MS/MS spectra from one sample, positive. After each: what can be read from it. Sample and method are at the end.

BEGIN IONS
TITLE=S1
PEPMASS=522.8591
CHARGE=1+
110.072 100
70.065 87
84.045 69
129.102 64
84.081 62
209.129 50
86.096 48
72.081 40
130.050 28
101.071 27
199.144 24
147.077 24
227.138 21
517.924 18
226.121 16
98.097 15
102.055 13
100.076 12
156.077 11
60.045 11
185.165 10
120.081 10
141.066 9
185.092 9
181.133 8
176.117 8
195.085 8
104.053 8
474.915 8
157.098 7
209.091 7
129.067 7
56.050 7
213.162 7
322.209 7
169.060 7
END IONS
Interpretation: By mass alone: 157.098 C7H13N2O2+, 156.077 C6H10N3O2+, 147.077 C5H11N2O3+, 141.066 C6H9N2O2+, 130.050 C5H8NO3+, 129.102 C6H13N2O+, 120.081 C8H10N+, 110.072 C5H8N3+, 102.055 C4H8NO2+, 101.071 C4H9N2O+, 100.076 C5H10NO+, 98.097 C6H12N+, 86.096 C5H12N+, 84.081 C5H10N+, 84.045 C4H6NO+, 72.081 C4H10N+, 70.065 C4H8N+, 60.045 C2H6NO+, 56.050 C3H6N+. Often a marker: 110.072 (histidine immonium), 86.096 (leucine or isoleucine immonium), 84.081 (lysine or pipecolate immonium); isomers are possible. No formula scored well. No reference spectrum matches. The spectrum may be mixed. RT 325 s. Collision energy 32.

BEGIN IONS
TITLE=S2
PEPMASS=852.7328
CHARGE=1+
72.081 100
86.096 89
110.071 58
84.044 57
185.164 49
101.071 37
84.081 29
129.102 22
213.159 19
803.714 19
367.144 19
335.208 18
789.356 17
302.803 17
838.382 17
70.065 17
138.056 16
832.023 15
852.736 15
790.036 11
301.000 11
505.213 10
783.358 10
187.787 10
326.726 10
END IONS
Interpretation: By mass alone: 129.102 C6H13N2O+, 110.071 C5H8N3+, 101.071 C4H9N2O+, 86.096 C5H12N+, 84.081 C5H10N+, 84.044 C4H6NO+, 72.081 C4H10N+, 70.065 C4H8N+. Often a marker: 110.071 (histidine immonium), 86.096 (leucine or isoleucine immonium), 84.081 (lysine or pipecolate immonium); isomers are possible. No formula scored well. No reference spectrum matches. RT 326 s. Collision energy 32.

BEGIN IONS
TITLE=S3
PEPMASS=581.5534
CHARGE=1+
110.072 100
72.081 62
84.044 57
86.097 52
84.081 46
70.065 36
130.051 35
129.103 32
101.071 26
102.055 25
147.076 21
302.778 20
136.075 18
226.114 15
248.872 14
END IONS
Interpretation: By mass alone: 110.072 C5H8N3+, 102.055 C4H8NO2+, 101.071 C4H9N2O+, 86.097 C5H12N+, 84.081 C5H10N+, 84.044 C4H6NO+, 72.081 C4H10N+, 70.065 C4H8N+. Often a marker: 110.072 (histidine immonium), 86.097 (leucine or isoleucine immonium), 84.081 (lysine or pipecolate immonium); isomers are possible. No formula scored well. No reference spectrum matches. RT 327 s. Collision energy 32.

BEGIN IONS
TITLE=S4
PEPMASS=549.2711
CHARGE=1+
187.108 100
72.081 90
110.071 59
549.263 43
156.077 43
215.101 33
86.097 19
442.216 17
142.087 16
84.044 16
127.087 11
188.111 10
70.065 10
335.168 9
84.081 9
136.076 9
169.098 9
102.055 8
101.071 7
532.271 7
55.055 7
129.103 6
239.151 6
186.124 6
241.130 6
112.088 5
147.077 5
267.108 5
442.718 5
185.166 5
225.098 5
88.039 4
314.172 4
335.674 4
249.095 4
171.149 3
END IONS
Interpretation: By mass alone: 156.077 C6H10N3O2+, 147.077 C5H11N2O3+, 142.087 C7H12NO2+, 136.076 C8H10NO+, 127.087 C6H11N2O+, 110.071 C5H8N3+, 102.055 C4H8NO2+, 101.071 C4H9N2O+, 86.097 C5H12N+, 84.081 C5H10N+, 84.044 C4H6NO+, 72.081 C4H10N+, 70.065 C4H8N+, 55.055 C4H7+. Often a marker: 110.071 (histidine immonium), 86.097 (leucine or isoleucine immonium), 84.044 (glutamate or glutamine fragment); isomers are possible. No formula scored well. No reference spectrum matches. RT 327 s. Collision energy 32.

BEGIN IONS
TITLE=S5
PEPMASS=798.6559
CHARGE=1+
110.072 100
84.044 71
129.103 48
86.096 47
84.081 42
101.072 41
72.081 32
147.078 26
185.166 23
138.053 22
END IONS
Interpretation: By mass alone: 110.072 C5H8N3+, 86.096 C5H12N+, 84.081 C5H10N+, 84.044 C4H6NO+. Often a marker: 110.072 (histidine immonium), 86.096 (leucine or isoleucine immonium), 84.081 (lysine or pipecolate immonium); isomers are possible. No formula scored well. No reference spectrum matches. RT 325 s. Collision energy 32.

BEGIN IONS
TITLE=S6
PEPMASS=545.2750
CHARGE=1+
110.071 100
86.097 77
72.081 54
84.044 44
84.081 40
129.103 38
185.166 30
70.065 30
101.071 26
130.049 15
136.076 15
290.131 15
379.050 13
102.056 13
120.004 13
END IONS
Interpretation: By mass alone: 136.076 C8H10NO+, 110.071 C5H8N3+, 101.071 C4H9N2O+, 86.097 C5H12N+, 84.081 C5H10N+, 84.044 C4H6NO+, 72.081 C4H10N+, 70.065 C4H8N+. Often a marker: 136.076 (tyrosine immonium), 110.071 (histidine immonium), 86.097 (leucine or isoleucine immonium); isomers are possible. No formula scored well. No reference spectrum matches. RT 326 s. Collision energy 32.

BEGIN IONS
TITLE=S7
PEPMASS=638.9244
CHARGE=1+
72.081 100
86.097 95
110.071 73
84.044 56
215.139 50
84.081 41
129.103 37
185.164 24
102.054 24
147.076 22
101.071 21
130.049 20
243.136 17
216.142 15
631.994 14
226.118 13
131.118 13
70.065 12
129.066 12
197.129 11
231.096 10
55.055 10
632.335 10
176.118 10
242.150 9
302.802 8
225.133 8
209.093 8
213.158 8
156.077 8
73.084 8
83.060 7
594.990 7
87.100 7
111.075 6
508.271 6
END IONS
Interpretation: By mass alone: 156.077 C6H10N3O2+, 147.076 C5H11N2O3+, 131.118 C6H15N2O+, 130.049 C5H8NO3+, 129.103 C6H13N2O+, 129.066 C5H9N2O2+, 110.071 C5H8N3+, 102.054 C4H8NO2+, 101.071 C4H9N2O+, 86.097 C5H12N+, 84.081 C5H10N+, 84.044 C4H6NO+, 83.060 C4H7N2+, 72.081 C4H10N+, 70.065 C4H8N+, 55.055 C4H7+. Often a marker: 110.071 (histidine immonium), 86.097 (leucine or isoleucine immonium), 84.081 (lysine or pipecolate immonium); isomers are possible. No formula scored well. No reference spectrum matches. The spectrum may be mixed. RT 325 s. Collision energy 32.

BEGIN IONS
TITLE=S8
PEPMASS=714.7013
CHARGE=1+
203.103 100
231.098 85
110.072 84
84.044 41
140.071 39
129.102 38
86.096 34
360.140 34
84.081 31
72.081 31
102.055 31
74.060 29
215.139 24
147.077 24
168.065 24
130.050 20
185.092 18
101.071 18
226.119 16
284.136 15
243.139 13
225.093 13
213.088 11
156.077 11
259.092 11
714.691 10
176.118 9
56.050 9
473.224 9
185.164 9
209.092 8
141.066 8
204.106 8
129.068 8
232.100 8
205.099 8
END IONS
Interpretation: By mass alone: 168.065 C8H10NO3+, 147.077 C5H11N2O3+, 141.066 C6H9N2O2+, 140.071 C7H10NO2+, 130.050 C5H8NO3+, 129.102 C6H13N2O+, 110.072 C5H8N3+, 102.055 C4H8NO2+, 101.071 C4H9N2O+, 86.096 C5H12N+, 84.081 C5H10N+, 84.044 C4H6NO+, 74.060 C3H8NO+, 72.081 C4H10N+, 56.050 C3H6N+. Often a marker: 110.072 (histidine immonium), 86.096 (leucine or isoleucine immonium), 84.081 (lysine or pipecolate immonium); isomers are possible. No formula scored well. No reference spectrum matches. The spectrum may be mixed. RT 326 s. Collision energy 32.

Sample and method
Organism: Homo sapiens
MS platform: Thermo Q Exactive HF-X Orbitrap
Preparation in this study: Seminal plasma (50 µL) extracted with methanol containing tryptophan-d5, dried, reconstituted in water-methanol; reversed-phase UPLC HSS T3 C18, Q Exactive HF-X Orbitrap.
This injection: birth outcome: Not-live birth; material: seminal plasma; clinical group: normal semen quality; seminal quality: NSQ
Dataset: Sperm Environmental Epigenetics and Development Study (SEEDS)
